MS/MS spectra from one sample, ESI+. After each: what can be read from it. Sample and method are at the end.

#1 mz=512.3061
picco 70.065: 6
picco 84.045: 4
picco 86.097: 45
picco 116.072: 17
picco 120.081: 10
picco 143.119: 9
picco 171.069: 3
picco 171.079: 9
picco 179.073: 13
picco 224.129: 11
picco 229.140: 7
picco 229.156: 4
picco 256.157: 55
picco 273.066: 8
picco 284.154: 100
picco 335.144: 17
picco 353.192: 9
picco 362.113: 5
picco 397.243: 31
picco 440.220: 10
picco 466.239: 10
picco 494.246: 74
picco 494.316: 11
Small ions: 143.119 C7H15N2O+, 120.081 C8H10N+, 116.072 C5H10NO2+, 86.097 C5H12N+, 70.065 C4H8N+. Elutes at 921 s.

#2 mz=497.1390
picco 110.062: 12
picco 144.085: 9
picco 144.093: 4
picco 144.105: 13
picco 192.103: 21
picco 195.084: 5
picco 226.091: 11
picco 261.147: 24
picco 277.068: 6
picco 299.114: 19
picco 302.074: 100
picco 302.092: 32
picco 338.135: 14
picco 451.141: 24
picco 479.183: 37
Best ion formula, uncertain: C24H26NaO10+. Another ion of the same compound would help confirm this. Elutes at 926 s.

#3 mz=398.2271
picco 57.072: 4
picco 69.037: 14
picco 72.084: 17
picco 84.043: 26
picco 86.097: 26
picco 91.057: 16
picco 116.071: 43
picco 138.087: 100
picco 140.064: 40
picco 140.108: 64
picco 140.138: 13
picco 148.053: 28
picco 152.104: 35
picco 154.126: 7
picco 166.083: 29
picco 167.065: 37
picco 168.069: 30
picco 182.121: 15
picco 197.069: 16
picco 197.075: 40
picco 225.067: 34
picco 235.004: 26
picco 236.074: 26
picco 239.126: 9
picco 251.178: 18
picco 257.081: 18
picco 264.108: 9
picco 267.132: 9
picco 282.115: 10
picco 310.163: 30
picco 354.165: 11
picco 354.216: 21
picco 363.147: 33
Small ions: 116.071 C5H10NO2+, 86.097 C5H12N+. Elutes at 925 s.

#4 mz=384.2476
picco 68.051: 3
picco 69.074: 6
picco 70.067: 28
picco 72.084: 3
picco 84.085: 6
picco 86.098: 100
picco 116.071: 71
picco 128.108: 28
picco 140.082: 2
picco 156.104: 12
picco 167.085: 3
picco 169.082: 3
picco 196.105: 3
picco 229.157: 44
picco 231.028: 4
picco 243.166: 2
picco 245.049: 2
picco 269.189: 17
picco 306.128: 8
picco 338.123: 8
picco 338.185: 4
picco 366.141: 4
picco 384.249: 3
Best ion formula, uncertain: C19H34N3O5+. Another ion of the same compound would help confirm this. Elutes at 927 s.

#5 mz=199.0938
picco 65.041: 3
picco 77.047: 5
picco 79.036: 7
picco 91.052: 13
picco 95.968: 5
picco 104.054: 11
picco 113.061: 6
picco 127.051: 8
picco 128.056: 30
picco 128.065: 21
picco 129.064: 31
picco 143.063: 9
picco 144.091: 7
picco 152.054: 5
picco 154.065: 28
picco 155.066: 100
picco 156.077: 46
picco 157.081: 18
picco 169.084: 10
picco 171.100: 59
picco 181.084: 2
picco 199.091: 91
Best ion formula, uncertain: C13H12NO+. The selected precursor is its M+1 isotope peak. Elutes at 927 s.

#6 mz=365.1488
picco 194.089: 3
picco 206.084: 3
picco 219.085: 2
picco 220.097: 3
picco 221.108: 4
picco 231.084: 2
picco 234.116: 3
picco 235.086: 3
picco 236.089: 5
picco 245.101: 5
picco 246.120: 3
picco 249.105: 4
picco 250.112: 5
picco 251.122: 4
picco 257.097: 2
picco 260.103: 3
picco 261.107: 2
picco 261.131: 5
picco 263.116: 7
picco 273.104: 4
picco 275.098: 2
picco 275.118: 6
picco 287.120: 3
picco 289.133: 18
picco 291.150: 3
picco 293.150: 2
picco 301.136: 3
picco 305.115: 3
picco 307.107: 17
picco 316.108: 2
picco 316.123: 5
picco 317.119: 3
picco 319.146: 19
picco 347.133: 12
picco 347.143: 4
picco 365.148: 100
C21H21N2O4+; most likely C21H20N2O4 as [M+H]+. No structure assigned. Elutes at 928 s.
Structure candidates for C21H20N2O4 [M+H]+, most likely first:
  CCOC(=O)CN1C(=O)C(O)(c2c(C)[nH]c3ccccc23)c2ccccc21 20%
  none of these 80%
Assigned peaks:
  365.148 precursor
  319.146 C20H19N2O2+ (loss of CH2O2)
  316.123 C20H16N2O2+•
  307.107 C18H15N2O3+ (loss of C3H6O)
  301.136 C20H17N2O+ (loss of CH2O2 + H2O)
  291.150 C19H19N2O+ (loss of C2H2O3)
  289.133 C19H17N2O+ (loss of C2H4O3)
  275.118 C18H15N2O+ (loss of C3H6O3)
  273.104 C18H13N2O+ (loss of C3H8O3)
  263.116 C14H17NO4+•
  257.097 C19H13O+ (loss of C2H8N2O3)
  250.112 C16H14N2O+•
  235.086 C15H11N2O+ (loss of C6H10O3)
  234.116 C16H14N2+•
  221.108 C15H13N2+ (loss of C6H8O4)
  220.097 C12H14NO3+ (loss of C9H7NO)
  206.084 C14H10N2+•

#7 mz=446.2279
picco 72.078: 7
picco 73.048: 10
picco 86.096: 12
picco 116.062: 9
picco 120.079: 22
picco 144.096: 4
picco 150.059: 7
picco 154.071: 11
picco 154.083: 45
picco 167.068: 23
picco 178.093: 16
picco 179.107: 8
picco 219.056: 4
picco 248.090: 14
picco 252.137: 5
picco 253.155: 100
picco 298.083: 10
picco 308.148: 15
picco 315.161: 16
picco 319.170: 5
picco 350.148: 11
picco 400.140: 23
Candidate ion formulas, none certain: C23H32N3O6+ (78% of fragment height). Small ions: 86.096 C5H12N+. Elutes at 923 s.

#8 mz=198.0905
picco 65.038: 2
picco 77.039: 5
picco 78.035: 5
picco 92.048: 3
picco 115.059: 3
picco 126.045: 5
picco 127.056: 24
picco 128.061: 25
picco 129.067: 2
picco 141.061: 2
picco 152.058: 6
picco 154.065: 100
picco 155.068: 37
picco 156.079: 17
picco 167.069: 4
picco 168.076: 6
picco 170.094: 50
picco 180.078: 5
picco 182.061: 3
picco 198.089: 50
Best ion formula, uncertain: C13H12NO+. The call may need more than this one scan. Elutes at 926 s.

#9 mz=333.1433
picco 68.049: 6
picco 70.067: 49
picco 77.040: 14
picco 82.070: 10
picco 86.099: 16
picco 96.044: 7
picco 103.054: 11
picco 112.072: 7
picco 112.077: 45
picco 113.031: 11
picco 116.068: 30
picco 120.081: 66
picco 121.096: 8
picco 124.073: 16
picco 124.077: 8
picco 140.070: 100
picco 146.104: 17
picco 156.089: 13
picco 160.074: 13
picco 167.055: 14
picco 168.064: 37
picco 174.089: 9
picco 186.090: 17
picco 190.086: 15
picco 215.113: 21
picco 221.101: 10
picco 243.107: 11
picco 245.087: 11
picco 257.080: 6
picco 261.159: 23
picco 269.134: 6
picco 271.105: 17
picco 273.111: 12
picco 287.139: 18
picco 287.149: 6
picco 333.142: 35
Neutral losses: CH2O2 to 287.139. Small ions: 120.081 C8H10N+, 103.054 C8H7+, 68.049 C4H6N+. Elutes at 928 s.

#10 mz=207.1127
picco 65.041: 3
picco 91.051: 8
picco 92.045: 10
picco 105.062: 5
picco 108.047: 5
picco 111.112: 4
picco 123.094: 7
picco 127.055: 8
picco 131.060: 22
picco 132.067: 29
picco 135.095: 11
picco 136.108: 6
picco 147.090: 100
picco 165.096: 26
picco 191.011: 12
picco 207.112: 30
C11H15N2O2+; most likely C11H14N2O2 as [M+H]+. No structure assigned. Some main peaks are unassigned, so the spectrum may be mixed. Elutes at 922 s.

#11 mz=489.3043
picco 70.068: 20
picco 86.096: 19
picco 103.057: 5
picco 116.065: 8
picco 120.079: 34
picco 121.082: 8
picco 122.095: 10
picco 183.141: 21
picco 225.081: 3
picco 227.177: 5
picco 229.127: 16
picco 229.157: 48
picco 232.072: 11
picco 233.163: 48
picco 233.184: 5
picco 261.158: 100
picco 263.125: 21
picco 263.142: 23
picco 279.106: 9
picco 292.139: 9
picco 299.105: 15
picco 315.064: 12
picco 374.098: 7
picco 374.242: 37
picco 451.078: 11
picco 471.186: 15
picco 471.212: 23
Best ion formula, uncertain: C26H41N4O5+. Elutes at 926 s.
Assigned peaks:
  374.242 C21H32N3O3+ (loss of C5H9NO2)
  263.125 C13H17N3O3+•
  261.158 C15H21N2O2+
  232.072 C11H10N3O3+
  227.177 C12H23N2O2+
  86.096 C5H12N+

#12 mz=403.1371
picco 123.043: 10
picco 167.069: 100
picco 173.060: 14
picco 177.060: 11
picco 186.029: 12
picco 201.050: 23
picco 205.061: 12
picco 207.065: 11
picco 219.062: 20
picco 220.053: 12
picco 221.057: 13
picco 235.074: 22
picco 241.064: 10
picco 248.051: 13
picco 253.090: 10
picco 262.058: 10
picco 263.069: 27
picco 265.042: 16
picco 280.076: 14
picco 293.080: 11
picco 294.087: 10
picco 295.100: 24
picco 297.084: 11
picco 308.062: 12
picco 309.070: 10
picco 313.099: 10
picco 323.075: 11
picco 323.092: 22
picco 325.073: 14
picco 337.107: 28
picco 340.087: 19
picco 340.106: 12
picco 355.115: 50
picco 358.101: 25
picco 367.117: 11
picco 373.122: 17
Best ion formula, uncertain: C21H23O8+. Another ion of the same compound would help confirm this. Elutes at 921 s.

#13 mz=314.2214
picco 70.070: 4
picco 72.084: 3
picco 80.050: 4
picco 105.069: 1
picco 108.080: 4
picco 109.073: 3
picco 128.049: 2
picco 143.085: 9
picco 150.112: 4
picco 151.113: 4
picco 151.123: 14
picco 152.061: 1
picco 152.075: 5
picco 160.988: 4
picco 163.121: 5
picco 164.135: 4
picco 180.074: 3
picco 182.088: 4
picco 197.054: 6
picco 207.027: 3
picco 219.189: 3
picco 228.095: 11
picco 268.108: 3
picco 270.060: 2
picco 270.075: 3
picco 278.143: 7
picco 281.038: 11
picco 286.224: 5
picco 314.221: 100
Small ions: 151.123 C9H15N2+, 151.113 C10H15O+, 150.112 C6H16NO3+, 143.085 C11H11+, 128.049 C9H6N+, 105.069 C8H9+, 80.050 C5H6N+. Elutes at 921 s.

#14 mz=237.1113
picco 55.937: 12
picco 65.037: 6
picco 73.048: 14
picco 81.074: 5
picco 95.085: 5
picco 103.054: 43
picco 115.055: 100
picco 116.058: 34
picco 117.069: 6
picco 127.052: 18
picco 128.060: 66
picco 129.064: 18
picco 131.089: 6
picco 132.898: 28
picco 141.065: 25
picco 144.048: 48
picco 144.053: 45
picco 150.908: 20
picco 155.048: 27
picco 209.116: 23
The ion is C13H17O4+. Some main peaks are unassigned, so the spectrum may be mixed. Elutes at 921 s.

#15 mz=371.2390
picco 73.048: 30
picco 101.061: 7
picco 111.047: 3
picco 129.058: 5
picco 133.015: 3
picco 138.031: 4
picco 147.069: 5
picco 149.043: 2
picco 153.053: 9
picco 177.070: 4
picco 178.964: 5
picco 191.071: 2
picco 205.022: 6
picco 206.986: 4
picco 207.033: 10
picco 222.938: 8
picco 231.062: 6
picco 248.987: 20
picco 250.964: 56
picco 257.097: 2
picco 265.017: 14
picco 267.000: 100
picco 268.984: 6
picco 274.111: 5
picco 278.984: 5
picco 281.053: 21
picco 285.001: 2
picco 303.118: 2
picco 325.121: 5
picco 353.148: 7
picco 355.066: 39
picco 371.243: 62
Reads as siloxane background ion. Elutes at 920 s.

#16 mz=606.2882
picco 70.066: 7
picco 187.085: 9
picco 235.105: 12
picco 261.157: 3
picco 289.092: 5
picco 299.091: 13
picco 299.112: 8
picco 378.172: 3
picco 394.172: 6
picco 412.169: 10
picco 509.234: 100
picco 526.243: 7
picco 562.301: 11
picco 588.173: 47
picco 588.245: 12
Best ion formula, uncertain: C30H41N5NaO7+. Elutes at 924 s.
Assigned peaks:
  562.301 C29H41N5NaO5+ (loss of CO2)
  509.234 C25H34N4NaO6+ (loss of C5H7NO)

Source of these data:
Source given for the study: vinegar
Instrument: Agilent 5977B,  TripleTOF5600
Run details: material: commercial vinegar
Study: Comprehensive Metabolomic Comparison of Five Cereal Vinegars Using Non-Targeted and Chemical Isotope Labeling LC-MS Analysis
Tags: GC-MS, LC-MS
Repository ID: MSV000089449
